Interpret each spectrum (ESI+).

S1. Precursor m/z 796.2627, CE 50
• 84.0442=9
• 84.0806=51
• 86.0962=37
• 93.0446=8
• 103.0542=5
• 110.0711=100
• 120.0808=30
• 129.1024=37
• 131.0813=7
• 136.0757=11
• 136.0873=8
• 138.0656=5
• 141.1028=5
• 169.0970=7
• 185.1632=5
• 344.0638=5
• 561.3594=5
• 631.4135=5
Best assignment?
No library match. Formula: undetermined. Small ions: 169.0970 C8H13N2O2+, 136.0873 C7H10N3+, 136.0757 C8H10NO+, 131.0813 C5H11N2O2+, 129.1024 C6H13N2O+, 120.0808 C8H10N+, 110.0711 C5H8N3+, 103.0542 C8H7+, 93.0446 C5H5N2+, 86.0962 C5H12N+, 84.0806 C5H10N+, 84.0442 C4H6NO+. Possible markers: 120.0808 (phenylalanine immonium), 110.0711 (histidine immonium), 86.0962 (leucine or isoleucine immonium). The spectrum may be mixed. RT 15.1 min.

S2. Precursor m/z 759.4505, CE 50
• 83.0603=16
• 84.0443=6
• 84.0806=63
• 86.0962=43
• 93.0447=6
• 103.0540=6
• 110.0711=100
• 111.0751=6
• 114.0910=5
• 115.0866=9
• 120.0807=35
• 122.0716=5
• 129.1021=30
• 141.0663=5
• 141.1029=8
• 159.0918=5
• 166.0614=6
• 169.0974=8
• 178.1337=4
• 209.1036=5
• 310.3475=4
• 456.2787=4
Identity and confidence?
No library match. Formula candidates: C33H68N4O13P+ (score 0.14, explains 93%). Small ions: 169.0974 C8H13N2O2+, 129.1021 C6H13N2O+, 120.0807 C8H10N+, 115.0866 C5H11N2O+, 110.0711 C5H8N3+, 103.0540 C8H7+, 93.0447 C5H5N2+, 86.0962 C5H12N+, 84.0806 C5H10N+, 84.0443 C4H6NO+, 83.0603 C4H7N2+. Possible markers: 120.0807 (phenylalanine immonium), 110.0711 (histidine immonium), 86.0962 (leucine or isoleucine immonium). The spectrum may be mixed. RT 15.1 min.

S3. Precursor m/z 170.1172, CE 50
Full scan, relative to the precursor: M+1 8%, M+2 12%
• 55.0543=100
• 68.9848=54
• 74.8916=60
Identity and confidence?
Ion formula C9H16NO2+; adduct and structure open. RT 15.1 min.

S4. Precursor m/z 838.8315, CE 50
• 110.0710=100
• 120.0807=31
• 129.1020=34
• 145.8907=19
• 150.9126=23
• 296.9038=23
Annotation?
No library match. Formula: undetermined. Small ions: 129.1020 C6H13N2O+, 120.0807 C8H10N+, 110.0710 C5H8N3+. Possible markers: 120.0807 (phenylalanine immonium), 110.0710 (histidine immonium). The spectrum may be mixed. RT 15.1 min.

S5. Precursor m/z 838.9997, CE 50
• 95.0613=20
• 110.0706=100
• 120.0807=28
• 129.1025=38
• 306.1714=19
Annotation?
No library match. Formula: undetermined. Small ions: 129.1025 C6H13N2O+, 120.0807 C8H10N+. Possible markers: 120.0807 (phenylalanine immonium). The spectrum may be mixed. RT 15.1 min.

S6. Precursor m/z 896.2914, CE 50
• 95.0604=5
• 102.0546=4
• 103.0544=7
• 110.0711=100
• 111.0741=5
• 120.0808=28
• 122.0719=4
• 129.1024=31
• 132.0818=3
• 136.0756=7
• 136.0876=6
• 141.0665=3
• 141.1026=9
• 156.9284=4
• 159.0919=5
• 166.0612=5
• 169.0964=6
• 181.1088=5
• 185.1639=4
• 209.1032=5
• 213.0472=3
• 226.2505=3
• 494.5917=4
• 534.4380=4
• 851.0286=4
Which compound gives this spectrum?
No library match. Formula: undetermined. Small ions: 136.0756 C8H10NO+, 129.1024 C6H13N2O+, 120.0808 C8H10N+, 110.0711 C5H8N3+, 103.0544 C8H7+, 95.0604 C5H7N2+. Possible markers: 120.0808 (phenylalanine immonium), 110.0711 (histidine immonium). The spectrum may be mixed. RT 15.1 min.

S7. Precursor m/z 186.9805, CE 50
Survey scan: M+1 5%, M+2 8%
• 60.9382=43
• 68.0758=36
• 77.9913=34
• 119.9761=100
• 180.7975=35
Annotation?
Reads as inorganic or metal-containing ion. (p = 0.65). RT 15.1 min.

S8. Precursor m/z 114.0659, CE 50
• 42.0339=6 = C2H4N+ (loss of C2H4N2O)
• 43.0179=8 = C2H3O+ (loss of C2H5N3)
• 44.0494=81 = C2H6N+ (loss of C2H2N2O)
• 68.0496=9
• 86.0715=12 = C3H8N3+ (loss of CO)
• 114.0663=100 = precursor
Best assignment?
Likely Creatinine, CN1CC(=O)NC1=N (C4H7N3O, [M+H]+). (p = 0.85). RT 15.1 min.
Candidates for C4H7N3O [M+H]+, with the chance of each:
- 85% Creatinine, CN1CC(=O)NC1=N
- 15% something else

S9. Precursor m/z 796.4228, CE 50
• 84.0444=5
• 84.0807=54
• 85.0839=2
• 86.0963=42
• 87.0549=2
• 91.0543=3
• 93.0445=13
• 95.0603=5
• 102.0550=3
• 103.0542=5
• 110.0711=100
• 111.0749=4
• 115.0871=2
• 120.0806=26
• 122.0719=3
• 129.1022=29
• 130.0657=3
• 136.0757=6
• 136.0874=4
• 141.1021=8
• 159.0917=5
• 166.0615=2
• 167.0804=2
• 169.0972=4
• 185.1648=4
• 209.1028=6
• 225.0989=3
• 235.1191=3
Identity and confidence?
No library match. Formula: undetermined. Small ions: 141.1021 C7H13N2O+, 136.0757 C8H10NO+, 129.1022 C6H13N2O+, 120.0806 C8H10N+, 110.0711 C5H8N3+, 103.0542 C8H7+, 95.0603 C5H7N2+, 93.0445 C5H5N2+, 86.0963 C5H12N+, 84.0807 C5H10N+, 84.0444 C4H6NO+. Possible markers: 120.0806 (phenylalanine immonium), 110.0711 (histidine immonium), 86.0963 (leucine or isoleucine immonium). The spectrum may be mixed. RT 15.1 min.

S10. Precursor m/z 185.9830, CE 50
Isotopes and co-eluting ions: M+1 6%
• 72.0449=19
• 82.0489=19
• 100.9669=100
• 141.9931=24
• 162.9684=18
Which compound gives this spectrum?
Reads as inorganic or metal-containing ion. A better scan would help confirm this. (p = 0.78). RT 15.1 min.

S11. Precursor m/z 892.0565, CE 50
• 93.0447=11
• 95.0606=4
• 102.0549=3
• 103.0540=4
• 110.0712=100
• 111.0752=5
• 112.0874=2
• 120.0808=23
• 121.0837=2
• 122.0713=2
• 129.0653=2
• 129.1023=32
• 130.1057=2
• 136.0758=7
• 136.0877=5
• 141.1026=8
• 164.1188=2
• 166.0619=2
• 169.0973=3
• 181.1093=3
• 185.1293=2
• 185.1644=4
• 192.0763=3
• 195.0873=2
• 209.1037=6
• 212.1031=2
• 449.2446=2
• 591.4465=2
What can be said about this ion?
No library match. Formula: undetermined. Small ions: 136.0758 C8H10NO+, 129.1023 C6H13N2O+, 120.0808 C8H10N+, 110.0712 C5H8N3+, 93.0447 C5H5N2+. Possible markers: 120.0808 (phenylalanine immonium), 110.0712 (histidine immonium). The spectrum may be mixed. RT 15.1 min.

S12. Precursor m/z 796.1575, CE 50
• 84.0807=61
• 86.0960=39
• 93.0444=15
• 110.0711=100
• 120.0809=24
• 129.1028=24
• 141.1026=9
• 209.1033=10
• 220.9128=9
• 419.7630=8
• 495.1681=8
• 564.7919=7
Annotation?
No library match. Formula: undetermined. Small ions: 120.0809 C8H10N+, 110.0711 C5H8N3+, 93.0444 C5H5N2+, 86.0960 C5H12N+, 84.0807 C5H10N+. Possible markers: 120.0809 (phenylalanine immonium), 110.0711 (histidine immonium), 86.0960 (leucine or isoleucine immonium). The spectrum may be mixed. RT 15.1 min.

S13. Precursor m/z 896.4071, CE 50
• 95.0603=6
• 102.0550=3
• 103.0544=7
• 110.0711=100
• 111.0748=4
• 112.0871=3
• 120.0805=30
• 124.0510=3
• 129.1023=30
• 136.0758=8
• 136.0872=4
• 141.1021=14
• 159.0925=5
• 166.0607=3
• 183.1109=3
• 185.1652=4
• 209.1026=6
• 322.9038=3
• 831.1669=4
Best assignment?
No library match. Formula: undetermined. Small ions: 141.1021 C7H13N2O+, 136.0758 C8H10NO+, 129.1023 C6H13N2O+, 120.0805 C8H10N+, 110.0711 C5H8N3+, 103.0544 C8H7+, 95.0603 C5H7N2+. Possible markers: 120.0805 (phenylalanine immonium), 110.0711 (histidine immonium). The spectrum may be mixed. RT 15.1 min.

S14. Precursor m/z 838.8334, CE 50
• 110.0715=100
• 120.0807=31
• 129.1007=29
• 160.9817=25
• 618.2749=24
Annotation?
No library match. Formula: undetermined. Small ions: 120.0807 C8H10N+, 110.0715 C5H8N3+. Possible markers: 120.0807 (phenylalanine immonium), 110.0715 (histidine immonium). The spectrum may be mixed. RT 15.1 min.

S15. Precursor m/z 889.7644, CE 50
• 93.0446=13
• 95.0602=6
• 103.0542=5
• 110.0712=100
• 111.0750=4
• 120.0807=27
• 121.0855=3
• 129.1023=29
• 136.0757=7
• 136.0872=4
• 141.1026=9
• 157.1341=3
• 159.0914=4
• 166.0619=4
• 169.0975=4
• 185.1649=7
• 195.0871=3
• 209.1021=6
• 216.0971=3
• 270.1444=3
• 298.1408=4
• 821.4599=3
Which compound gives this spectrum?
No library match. Formula: undetermined. Small ions: 141.1026 C7H13N2O+, 136.0757 C8H10NO+, 129.1023 C6H13N2O+, 120.0807 C8H10N+, 110.0712 C5H8N3+, 95.0602 C5H7N2+, 93.0446 C5H5N2+. Possible markers: 120.0807 (phenylalanine immonium), 110.0712 (histidine immonium). The spectrum may be mixed. RT 15.1 min.

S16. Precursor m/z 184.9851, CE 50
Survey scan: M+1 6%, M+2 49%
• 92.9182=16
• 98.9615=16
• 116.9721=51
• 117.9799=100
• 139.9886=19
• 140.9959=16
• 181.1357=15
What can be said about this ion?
Reads as inorganic or metal-containing ion. (p = 0.80). RT 15.1 min.

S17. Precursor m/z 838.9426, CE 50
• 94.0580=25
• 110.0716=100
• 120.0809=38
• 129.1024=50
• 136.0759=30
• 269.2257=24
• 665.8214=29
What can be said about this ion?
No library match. Formula: undetermined. Small ions: 136.0759 C8H10NO+, 129.1024 C6H13N2O+, 120.0809 C8H10N+, 110.0716 C5H8N3+. Possible markers: 136.0759 (tyrosine immonium), 120.0809 (phenylalanine immonium), 110.0716 (histidine immonium). The spectrum may be mixed. RT 15.1 min.

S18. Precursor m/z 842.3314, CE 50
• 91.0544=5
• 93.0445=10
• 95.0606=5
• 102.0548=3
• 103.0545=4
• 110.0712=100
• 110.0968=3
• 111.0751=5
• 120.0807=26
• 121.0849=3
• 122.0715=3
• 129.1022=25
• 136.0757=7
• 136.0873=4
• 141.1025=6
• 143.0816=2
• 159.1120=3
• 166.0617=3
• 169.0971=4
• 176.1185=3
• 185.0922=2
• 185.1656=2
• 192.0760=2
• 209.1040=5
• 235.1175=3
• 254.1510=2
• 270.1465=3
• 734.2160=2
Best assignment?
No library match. Formula: undetermined. Small ions: 141.1025 C7H13N2O+, 136.0757 C8H10NO+, 129.1022 C6H13N2O+, 120.0807 C8H10N+, 110.0712 C5H8N3+, 95.0606 C5H7N2+, 93.0445 C5H5N2+. Possible markers: 120.0807 (phenylalanine immonium), 110.0712 (histidine immonium). The spectrum may be mixed. RT 15.1 min.

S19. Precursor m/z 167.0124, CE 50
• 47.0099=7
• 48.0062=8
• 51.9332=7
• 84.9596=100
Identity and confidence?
Reads as inorganic or metal-containing ion. (p = 0.65). RT 15.1 min.

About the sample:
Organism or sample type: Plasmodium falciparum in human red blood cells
Acquired on: Thermo Orbitrap Exploris 240
Sample: health: infected; material: red blood cells; strain: PfD7-GFP; time: 12 h; treatment: vehicle (DMSO); chromatography: HILIC; Atlantis Premier BEH Z-HILIC (100 x 2.1mm, 1.7um)
Data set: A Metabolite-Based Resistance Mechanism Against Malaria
